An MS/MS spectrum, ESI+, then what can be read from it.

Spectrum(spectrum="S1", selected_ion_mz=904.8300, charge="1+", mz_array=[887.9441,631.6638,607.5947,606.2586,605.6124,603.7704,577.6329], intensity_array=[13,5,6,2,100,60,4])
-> Tentative composition C57H110NO6+. Eluted at 1736 s.

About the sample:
Acquired on: LTQ Velos ETD
Sample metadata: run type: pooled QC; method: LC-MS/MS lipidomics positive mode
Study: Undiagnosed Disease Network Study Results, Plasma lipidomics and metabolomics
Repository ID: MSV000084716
